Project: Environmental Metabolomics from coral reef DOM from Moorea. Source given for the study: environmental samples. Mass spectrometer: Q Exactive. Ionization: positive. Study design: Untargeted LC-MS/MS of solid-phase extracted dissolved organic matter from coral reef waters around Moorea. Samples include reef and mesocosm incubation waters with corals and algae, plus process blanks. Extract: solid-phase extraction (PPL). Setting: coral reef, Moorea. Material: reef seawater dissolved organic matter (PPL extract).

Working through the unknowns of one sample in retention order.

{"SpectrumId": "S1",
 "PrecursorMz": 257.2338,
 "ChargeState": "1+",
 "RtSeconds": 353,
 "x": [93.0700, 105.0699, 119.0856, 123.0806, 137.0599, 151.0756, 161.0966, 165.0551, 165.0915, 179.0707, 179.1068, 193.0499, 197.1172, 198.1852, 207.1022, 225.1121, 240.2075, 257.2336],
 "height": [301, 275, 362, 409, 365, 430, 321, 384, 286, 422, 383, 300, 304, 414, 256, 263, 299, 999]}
Composition C13H29N4O+; not identified further. A better scan would help confirm this.

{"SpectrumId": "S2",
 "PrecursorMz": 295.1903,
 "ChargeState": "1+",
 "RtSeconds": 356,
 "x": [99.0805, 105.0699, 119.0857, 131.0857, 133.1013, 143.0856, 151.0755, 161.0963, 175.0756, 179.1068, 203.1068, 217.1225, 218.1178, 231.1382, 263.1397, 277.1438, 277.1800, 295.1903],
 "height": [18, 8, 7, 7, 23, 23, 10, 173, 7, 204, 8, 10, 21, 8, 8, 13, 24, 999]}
C17H27O4+; most likely C17H26O4 as [M+H]+. No structure assigned.
Peak formulas, by exact mass: m/z 295.1903 C17H27O4+ precursor; m/z 277.1800 C17H25O3+ (H2O lost); m/z 217.1225 C14H17O2+ (C3H10O2 lost); m/z 179.1068 C11H15O2+; m/z 161.0963 C11H13O+; m/z 151.0755 C9H11O2+; m/z 143.0856 C11H11+; m/z 133.1013 C10H13+; m/z 105.0699 C8H9+; m/z 99.0805 C6H11O+

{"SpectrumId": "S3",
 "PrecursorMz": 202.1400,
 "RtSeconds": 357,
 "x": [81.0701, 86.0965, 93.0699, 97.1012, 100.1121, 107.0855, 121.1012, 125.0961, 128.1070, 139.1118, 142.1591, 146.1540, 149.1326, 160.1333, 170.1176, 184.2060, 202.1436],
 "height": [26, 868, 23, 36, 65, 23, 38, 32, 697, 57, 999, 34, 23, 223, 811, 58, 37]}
Formula: undetermined. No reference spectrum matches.

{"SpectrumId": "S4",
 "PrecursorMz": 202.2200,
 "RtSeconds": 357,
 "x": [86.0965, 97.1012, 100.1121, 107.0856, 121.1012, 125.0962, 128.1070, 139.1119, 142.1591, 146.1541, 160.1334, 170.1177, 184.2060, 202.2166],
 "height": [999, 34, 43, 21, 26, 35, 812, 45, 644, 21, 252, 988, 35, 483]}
Formula: undetermined. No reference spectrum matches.

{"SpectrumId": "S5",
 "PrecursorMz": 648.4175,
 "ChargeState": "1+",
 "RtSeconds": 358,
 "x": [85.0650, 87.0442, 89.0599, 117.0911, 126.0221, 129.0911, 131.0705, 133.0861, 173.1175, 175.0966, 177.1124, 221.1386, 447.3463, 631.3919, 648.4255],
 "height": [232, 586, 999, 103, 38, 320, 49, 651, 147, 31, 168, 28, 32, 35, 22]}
[M+NH4]+ of C29H58O14; best candidate, uncertain: C=CCOCCOCCOCCOCCOCCOCCOCCOCCOCCOCCOCCOCCOCCO. Likely class: Organooxygen compounds.
Peak formulas, by exact mass: m/z 177.1124 C8H17O4+; m/z 173.1175 C9H17O3+; m/z 133.0861 C6H13O3+; m/z 131.0705 C6H11O3+; m/z 129.0911 C7H13O2+; m/z 117.0911 C6H13O2+; m/z 89.0599 C4H9O2+; m/z 87.0442 C4H7O2+; m/z 85.0650 C5H9O+
Possible structures for C29H58O14 [M+NH4]+ (probability): 0.50 C=CCOCCOCCOCCOCCOCCOCCOCCOCCOCCOCCOCCOCCOCCO; 0.03 C=C(C)OCCOCCOCCOCCOCCOCCOCCOCCOCCOCCOCCOCCOCCO (in silico); 0.47 other

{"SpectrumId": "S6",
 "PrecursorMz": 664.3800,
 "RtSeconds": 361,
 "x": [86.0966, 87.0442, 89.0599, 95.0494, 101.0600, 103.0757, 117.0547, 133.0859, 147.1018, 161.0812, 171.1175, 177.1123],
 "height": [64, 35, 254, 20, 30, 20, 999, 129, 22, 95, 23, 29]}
Small ions: 161.0812 C7H13O4+, 133.0859 C6H13O3+, 117.0547 C5H9O3+, 89.0599 C4H9O2+, 86.0966 C5H12N+. Formula candidates: C34H54N3O10+ (score 0.09, explains 92%). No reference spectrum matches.

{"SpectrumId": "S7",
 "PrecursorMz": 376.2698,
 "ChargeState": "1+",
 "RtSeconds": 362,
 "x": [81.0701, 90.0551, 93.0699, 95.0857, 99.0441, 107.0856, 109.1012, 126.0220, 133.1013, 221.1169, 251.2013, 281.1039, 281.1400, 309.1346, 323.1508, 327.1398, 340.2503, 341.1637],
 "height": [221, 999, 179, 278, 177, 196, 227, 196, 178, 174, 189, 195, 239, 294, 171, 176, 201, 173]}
Ion formula probably C19H38NO6+.
Peak formulas, by exact mass: m/z 251.2013 C16H27O2+; m/z 133.1013 C10H13+; m/z 109.1012 C8H13+; m/z 107.0856 C8H11+; m/z 99.0441 C5H7O2+; m/z 95.0857 C7H11+; m/z 93.0699 C7H9+; m/z 90.0551 C3H8NO2+; m/z 81.0701 C6H9+

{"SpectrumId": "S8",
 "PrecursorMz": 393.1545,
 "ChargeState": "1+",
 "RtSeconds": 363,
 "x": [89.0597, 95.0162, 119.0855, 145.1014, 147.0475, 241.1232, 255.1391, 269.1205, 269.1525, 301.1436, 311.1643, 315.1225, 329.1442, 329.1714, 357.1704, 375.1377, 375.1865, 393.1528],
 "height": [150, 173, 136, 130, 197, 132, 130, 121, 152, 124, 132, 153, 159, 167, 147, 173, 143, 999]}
Ion formula probably C20H25O8+.
Peak formulas, by exact mass: m/z 393.1528 C20H25O8+ precursor; m/z 315.1225 C18H19O5+ (C2H6O3 lost); m/z 301.1436 C18H21O4+ (C2H4O4 lost); m/z 255.1391 C17H19O2+; m/z 241.1232 C16H17O2+; m/z 145.1014 C11H13+; m/z 119.0855 C9H11+; m/z 89.0597 C4H9O2+

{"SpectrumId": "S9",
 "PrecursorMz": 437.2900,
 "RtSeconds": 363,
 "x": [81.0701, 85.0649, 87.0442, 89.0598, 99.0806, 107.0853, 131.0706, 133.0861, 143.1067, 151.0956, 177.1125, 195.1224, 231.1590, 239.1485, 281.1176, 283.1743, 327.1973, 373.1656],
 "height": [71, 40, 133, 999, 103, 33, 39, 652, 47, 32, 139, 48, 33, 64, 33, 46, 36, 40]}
Ion formula probably C25H41O6+. A better scan would help confirm this.
Peak formulas, by exact mass: m/z 239.1485 C10H23O6+; m/z 195.1224 C8H19O5+; m/z 143.1067 C8H15O2+; m/z 99.0806 C6H11O+; m/z 87.0442 C4H7O2+; m/z 85.0649 C5H9O+; m/z 81.0701 C6H9+

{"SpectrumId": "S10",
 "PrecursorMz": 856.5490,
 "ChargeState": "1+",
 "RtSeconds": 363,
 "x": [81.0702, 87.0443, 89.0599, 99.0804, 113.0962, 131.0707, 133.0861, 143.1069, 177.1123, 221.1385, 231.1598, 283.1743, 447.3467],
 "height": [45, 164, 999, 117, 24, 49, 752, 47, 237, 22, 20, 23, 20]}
Ion formula probably C38H82NO19+. Likely class: Organooxygen compounds.
Peak formulas, by exact mass: m/z 177.1123 C8H17O4+; m/z 143.1069 C8H15O2+; m/z 133.0861 C6H13O3+; m/z 131.0707 C6H11O3+; m/z 99.0804 C6H11O+; m/z 89.0599 C4H9O2+; m/z 87.0443 C4H7O2+; m/z 81.0702 C6H9+
Possible structures for C38H78O19 [M+NH4]+ (probability): 0.08 CCC(CO)(COCCOCCOCCOCCOCCOCCOCCOCCO)COCCOCCOCCOCCOCCOCCOCCOCCO (in silico); 0.04 OCCOCCOCCOCCOCCOCCOCCOCCOCCCCOCCOCCOCCOCCOCCOCCOCCOCCOCCO; 0.88 other

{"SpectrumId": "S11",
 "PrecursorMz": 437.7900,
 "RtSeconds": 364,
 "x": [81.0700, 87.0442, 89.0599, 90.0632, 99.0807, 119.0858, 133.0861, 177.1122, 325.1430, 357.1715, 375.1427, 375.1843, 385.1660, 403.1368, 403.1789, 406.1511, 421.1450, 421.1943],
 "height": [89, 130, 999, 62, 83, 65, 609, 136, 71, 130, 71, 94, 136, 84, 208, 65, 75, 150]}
Small ions: 133.0861 C6H13O3+, 119.0858 C9H11+, 99.0807 C6H11O+, 89.0599 C4H9O2+, 87.0442 C4H7O2+, 81.0700 C6H9+. Formula: undetermined. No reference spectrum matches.

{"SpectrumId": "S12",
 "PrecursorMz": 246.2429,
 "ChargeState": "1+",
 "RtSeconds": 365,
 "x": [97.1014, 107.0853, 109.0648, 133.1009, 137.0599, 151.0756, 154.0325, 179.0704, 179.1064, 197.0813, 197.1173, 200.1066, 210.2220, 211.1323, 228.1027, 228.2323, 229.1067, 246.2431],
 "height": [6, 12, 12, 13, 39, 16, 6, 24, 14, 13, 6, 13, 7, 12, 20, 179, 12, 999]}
C14H32NO2+; most likely C14H31NO2 as [M+H]+. No structure assigned.
Peak formulas, by exact mass: m/z 246.2431 C14H32NO2+ precursor; m/z 228.2323 C14H30NO+ (H2O lost); m/z 107.0853 C8H11+

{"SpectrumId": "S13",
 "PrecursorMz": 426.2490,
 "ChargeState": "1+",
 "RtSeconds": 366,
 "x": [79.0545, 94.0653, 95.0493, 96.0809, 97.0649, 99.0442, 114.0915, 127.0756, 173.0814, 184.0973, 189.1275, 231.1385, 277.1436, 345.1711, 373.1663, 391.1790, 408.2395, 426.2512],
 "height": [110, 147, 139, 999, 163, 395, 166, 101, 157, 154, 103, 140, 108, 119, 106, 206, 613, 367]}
Composition C22H36NO7+; not identified further. A better scan would help confirm this.
Peak formulas, by exact mass: m/z 426.2512 C22H36NO7+ precursor; m/z 408.2395 C22H34NO6+ (H2O lost); m/z 345.1711 C20H25O5+ (C2H11NO2 lost); m/z 277.1436 C16H21O4+; m/z 231.1385 C15H19O2+; m/z 189.1275 C13H17O+; m/z 184.0973 C9H14NO3+; m/z 173.0814 C8H13O4+; m/z 127.0756 C7H11O2+; m/z 114.0915 C6H12NO+; m/z 99.0442 C5H7O2+; m/z 97.0649 C6H9O+; m/z 96.0809 C6H10N+; m/z 95.0493 C6H7O+; m/z 94.0653 C6H8N+; m/z 79.0545 C6H7+

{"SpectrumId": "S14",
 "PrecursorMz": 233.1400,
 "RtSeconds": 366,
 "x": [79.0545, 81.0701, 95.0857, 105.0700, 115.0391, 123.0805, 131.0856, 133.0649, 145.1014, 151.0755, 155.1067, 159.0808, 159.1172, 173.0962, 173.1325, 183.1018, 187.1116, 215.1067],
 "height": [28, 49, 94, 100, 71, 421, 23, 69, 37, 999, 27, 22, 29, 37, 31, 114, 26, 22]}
Small ions: 115.0391 C5H7O3+, 95.0857 C7H11+. Formula: undetermined. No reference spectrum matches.

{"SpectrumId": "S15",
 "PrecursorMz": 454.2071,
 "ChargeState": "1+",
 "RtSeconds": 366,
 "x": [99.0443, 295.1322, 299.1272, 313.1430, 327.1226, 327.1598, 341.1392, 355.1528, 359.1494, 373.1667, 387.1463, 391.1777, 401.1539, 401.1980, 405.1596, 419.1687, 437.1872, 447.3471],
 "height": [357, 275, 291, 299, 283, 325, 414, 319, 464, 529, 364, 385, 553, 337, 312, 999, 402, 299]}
C22H32NO9+; most likely C22H28O9 as [M+NH4]+. No structure assigned.
Peak formulas, by exact mass: m/z 359.1494 C20H23O6+ (C2H9NO3 lost); m/z 341.1392 C20H21O5+; m/z 327.1598 C20H23O4+; m/z 327.1226 C19H19O5+; m/z 313.1430 C19H21O4+; m/z 295.1322 C19H19O3+; m/z 99.0443 C5H7O2+

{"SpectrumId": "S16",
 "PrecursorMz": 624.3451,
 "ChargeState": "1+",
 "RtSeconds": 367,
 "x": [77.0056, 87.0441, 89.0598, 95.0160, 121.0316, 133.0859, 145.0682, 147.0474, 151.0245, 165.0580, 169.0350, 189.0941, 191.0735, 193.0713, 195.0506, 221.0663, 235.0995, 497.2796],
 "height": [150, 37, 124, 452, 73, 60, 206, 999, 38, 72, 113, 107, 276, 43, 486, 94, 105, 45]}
Small ions: 133.0859 C6H13O3+, 89.0598 C4H9O2+. Formula: undetermined. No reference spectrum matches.

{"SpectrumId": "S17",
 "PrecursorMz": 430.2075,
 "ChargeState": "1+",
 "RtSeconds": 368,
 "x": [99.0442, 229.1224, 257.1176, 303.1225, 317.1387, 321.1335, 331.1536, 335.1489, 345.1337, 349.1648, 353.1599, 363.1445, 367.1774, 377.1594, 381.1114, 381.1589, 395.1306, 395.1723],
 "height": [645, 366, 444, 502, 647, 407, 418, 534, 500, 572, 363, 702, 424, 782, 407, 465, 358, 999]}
C20H32NO9+; most likely C20H28O9 as [M+NH4]+. No structure assigned.
Peak formulas, by exact mass: m/z 377.1594 C20H25O7+ (2 H2O + NH3 lost); m/z 363.1445 C19H23O7+ (CH9NO2 lost); m/z 353.1599 C18H25O7+ (C2H7NO2 lost); m/z 349.1648 C19H25O6+ (CH7NO3 lost); m/z 345.1337 C19H21O6+ (CH11NO3 lost); m/z 335.1489 C18H23O6+ (C2H9NO3 lost); m/z 331.1536 C19H23O5+ (CH9NO4 lost); m/z 321.1335 C17H21O6+; m/z 317.1387 C18H21O5+; m/z 303.1225 C17H19O5+; m/z 229.1224 C15H17O2+; m/z 99.0442 C5H7O2+

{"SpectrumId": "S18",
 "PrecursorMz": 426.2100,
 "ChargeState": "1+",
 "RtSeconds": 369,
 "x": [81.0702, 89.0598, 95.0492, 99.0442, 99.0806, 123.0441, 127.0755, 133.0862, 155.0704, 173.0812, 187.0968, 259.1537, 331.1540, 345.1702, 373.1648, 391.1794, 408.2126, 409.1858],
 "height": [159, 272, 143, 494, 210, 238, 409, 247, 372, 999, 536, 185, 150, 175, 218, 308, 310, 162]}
Small ions: 173.0812 C8H13O4+, 155.0704 C8H11O3+, 133.0862 C6H13O3+, 127.0755 C7H11O2+, 123.0441 C7H7O2+, 99.0806 C6H11O+, 99.0442 C5H7O2+, 95.0492 C6H7O+, 89.0598 C4H9O2+, 81.0702 C6H9+. Formula candidates: C19H33NNaO8+ (score 0.22, explains 73%). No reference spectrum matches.

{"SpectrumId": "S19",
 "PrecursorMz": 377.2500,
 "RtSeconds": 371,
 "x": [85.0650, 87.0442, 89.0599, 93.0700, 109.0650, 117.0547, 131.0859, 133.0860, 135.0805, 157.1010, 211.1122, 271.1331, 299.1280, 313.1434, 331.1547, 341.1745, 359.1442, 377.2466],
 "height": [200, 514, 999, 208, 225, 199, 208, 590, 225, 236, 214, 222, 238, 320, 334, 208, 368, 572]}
Small ions: 157.1010 C12H13+, 135.0805 C9H11O+, 133.0860 C6H13O3+, 131.0859 C10H11+, 117.0547 C5H9O3+, 109.0650 C7H9O+, 93.0700 C7H9+, 89.0599 C4H9O2+, 87.0442 C4H7O2+, 85.0650 C5H9O+. Formula: undetermined. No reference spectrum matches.

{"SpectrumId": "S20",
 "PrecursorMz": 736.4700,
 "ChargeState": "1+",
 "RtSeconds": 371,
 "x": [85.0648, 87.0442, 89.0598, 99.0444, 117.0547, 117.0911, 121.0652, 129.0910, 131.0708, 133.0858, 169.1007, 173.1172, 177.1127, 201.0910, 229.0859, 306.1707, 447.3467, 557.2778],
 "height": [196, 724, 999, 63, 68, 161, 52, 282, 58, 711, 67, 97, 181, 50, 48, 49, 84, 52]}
Ion formula probably C33H70NO16+.
Peak formulas, by exact mass: m/z 306.1707 C17H24NO4+; m/z 229.0859 C14H13O3+; m/z 201.0910 C13H13O2+; m/z 177.1127 C8H17O4+; m/z 173.1172 C9H17O3+; m/z 169.1007 C13H13+; m/z 133.0858 C6H13O3+; m/z 131.0708 C6H11O3+; m/z 129.0910 C7H13O2+; m/z 121.0652 C8H9O+; m/z 117.0911 C6H13O2+; m/z 117.0547 C5H9O3+; m/z 99.0444 C5H7O2+; m/z 89.0598 C4H9O2+; m/z 87.0442 C4H7O2+; m/z 85.0648 C5H9O+
Possible structures for C33H66O16 [M+NH4]+ (probability): 0.27 C=CCOCCOCCOCCOCCOCCOCCOCCOCCOCCOCCOCCOCCOCCOCCOCCO; 0.03 C=C(C)OCCOCCOCCOCCOCCOCCOCCOCCOCCOCCOCCOCCOCCOCCOCCO (in silico); 0.70 other

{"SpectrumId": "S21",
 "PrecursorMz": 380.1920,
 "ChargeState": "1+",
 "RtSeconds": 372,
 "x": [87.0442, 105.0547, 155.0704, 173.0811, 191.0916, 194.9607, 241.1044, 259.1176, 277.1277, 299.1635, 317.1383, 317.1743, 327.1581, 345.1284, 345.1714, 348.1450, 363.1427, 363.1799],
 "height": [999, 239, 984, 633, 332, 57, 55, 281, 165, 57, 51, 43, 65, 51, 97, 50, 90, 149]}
[M+NH4]+ of C16H26O9; best candidate, uncertain: CC(O)CC(=O)OC(C)CC(=O)OC(C)CC(=O)OC(C)CC(=O)O. Likely class: Carboxylic acids and derivatives.
Peak formulas, by exact mass: m/z 277.1277 C12H21O7+; m/z 259.1176 C12H19O6+; m/z 191.0916 C8H15O5+; m/z 173.0811 C8H13O4+; m/z 155.0704 C8H11O3+; m/z 105.0547 C4H9O3+; m/z 87.0442 C4H7O2+
Possible structures for C16H26O9 [M+NH4]+ (probability): 0.70 CC(O)CC(=O)OC(C)CC(=O)OC(C)CC(=O)OC(C)CC(=O)O; 0.30 other

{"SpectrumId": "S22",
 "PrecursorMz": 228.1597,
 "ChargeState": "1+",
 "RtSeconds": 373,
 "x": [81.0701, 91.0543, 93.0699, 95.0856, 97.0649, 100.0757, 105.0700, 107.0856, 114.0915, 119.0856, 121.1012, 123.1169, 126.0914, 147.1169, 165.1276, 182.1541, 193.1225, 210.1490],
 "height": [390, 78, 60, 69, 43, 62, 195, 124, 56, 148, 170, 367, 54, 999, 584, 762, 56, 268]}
Tentatively the lipid FA 12:2;O2 amide (C12H21NO3, [M+H]+).
Peak formulas, by exact mass: m/z 210.1490 C12H20NO2+ (H2O lost); m/z 193.1225 C12H17O2+ (H2O + NH3 lost); m/z 182.1541 C11H20NO+ (CH2O2 lost); m/z 165.1276 C11H17O+ (CH5NO2 lost); m/z 147.1169 C11H15+ (CH7NO3 lost); m/z 126.0914 C7H12NO+; m/z 123.1169 C9H15+; m/z 121.1012 C9H13+; m/z 119.0856 C9H11+; m/z 114.0915 C6H12NO+; m/z 107.0856 C8H11+; m/z 105.0700 C8H9+; m/z 100.0757 C5H10NO+; m/z 97.0649 C6H9O+; m/z 95.0856 C7H11+; m/z 93.0699 C7H9+; m/z 91.0543 C7H7+; m/z 81.0701 C6H9+

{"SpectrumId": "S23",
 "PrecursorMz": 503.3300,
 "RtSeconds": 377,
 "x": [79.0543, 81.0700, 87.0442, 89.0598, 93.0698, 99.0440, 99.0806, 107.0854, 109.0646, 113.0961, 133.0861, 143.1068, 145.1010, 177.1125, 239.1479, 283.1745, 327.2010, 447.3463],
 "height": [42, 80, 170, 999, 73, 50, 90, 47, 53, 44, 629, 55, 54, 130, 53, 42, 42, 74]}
Small ions: 145.1010 C11H13+, 143.1068 C8H15O2+, 133.0861 C6H13O3+, 109.0646 C7H9O+, 99.0806 C6H11O+, 93.0698 C7H9+, 89.0598 C4H9O2+, 87.0442 C4H7O2+, 81.0700 C6H9+. Formula: undetermined. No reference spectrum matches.

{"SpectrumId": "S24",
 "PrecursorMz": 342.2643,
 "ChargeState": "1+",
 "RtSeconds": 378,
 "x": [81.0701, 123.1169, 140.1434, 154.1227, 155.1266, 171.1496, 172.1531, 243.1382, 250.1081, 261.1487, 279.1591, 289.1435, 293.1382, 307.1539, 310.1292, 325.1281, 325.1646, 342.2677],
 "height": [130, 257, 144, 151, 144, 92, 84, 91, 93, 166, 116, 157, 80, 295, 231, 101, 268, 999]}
Small ions: 154.1227 C9H16NO+, 140.1434 C9H18N+, 123.1169 C9H15+, 81.0701 C6H9+. Formula: undetermined. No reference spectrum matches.

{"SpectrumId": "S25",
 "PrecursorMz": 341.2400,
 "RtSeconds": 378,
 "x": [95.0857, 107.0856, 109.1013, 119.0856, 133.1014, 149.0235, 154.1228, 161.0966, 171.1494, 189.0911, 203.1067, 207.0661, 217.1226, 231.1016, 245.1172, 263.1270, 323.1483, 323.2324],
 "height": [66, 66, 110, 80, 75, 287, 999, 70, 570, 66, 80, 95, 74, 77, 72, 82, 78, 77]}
Small ions: 171.1494 C9H19N2O+, 133.1014 C10H13+, 119.0856 C9H11+, 109.1013 C8H13+, 107.0856 C8H11+, 95.0857 C7H11+. Formula: undetermined. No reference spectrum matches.
